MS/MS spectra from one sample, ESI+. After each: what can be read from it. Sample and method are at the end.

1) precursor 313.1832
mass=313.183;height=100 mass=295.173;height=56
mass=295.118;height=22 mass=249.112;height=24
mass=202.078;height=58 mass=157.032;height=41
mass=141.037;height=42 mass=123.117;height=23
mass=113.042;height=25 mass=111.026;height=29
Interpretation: Mass differences fit H2O to 295.173. Fragments with one fitting formula: 123.117 C9H15+. RT 4.1 min.

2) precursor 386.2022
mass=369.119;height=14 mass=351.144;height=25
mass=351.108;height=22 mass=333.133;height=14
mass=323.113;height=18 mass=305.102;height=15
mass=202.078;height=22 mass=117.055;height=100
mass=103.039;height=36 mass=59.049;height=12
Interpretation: Tentatively COC(=O)COCCOCCOCCOCCOCCOCC(=O)O or a related isomer (C15H28O10, [M+NH4]+). RT 3.9 min.

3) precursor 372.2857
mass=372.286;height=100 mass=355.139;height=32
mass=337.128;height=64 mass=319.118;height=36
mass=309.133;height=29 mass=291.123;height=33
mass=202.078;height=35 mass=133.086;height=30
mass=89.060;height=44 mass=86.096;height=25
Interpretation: Composition C19H38N3O4+; not identified further. A better scan would help confirm this. RT 3.8 min.

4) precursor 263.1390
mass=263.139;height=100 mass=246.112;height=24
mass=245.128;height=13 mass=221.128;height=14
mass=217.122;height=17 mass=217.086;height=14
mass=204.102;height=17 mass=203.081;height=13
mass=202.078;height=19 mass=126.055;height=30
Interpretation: Ion formula probably C14H19N2O3+. Possibly formed in the source. RT 3.9 min.
Annotated peaks: 126.055 = C6H8NO2+; 203.081 = C11H11N2O2+ loss of C3H8O; 204.102 = C12H14NO2+ loss of C2H5NO; 217.086 = C13H13O3+ loss of CH6N2; 221.128 = C12H17N2O2+ loss of C2H2O; 245.128 = C14H17N2O2+ loss of H2O; 246.112 = C14H16NO3+ loss of NH3; 263.139 = C14H19N2O3+ (precursor)

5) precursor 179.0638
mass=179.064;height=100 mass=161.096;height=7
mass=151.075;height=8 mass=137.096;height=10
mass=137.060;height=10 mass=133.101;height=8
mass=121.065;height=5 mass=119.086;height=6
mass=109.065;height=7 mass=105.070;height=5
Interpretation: Ion formula probably C9H11N2S+. This spectrum alone may not be enough to confirm it. RT 4.2 min.

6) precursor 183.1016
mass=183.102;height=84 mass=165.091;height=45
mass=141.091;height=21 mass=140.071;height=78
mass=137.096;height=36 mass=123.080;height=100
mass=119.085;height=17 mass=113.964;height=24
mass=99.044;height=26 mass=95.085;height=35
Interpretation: C10H15O3+; most likely C10H14O3 as [M+H]+. No structure assigned. RT 4.0 min.
Annotated peaks: 95.085 = C7H11+ loss of C3H4O3; 99.044 = C5H7O2+ loss of C5H8O; 119.085 = C9H11+ loss of CH2O2 + H2O; 141.091 = C8H13O2+ loss of C2H2O; 165.091 = C10H13O2+ loss of H2O; 183.102 = C10H15O3+ (precursor)

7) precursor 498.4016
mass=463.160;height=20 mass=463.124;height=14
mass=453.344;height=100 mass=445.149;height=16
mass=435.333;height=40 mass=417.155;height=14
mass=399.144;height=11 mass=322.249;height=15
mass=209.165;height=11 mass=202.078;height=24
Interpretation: Mass differences fit C2H7N to 453.344. RT 4.0 min.

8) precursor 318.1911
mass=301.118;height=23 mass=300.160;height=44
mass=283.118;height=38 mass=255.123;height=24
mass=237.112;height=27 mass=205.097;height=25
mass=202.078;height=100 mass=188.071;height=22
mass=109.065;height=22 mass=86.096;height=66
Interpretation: Ion formula probably C15H28NO6+. This spectrum alone may not be enough to confirm it. RT 3.9 min.

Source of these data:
MS platform: Orbitrap Exploris 120
Study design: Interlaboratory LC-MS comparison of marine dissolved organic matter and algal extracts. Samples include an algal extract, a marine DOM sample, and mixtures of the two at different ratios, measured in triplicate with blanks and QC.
Preparation in this study: Positive mode LC-MS/MS on an Orbitrap Exploris 120, data-dependent MS2 acquisition.
This injection: material: algal extract mixed with marine dissolved organic matter; method: positive mode, MS2, Orbitrap Exploris 120
Study: DOM Interlab LCMS Study - Lab 19
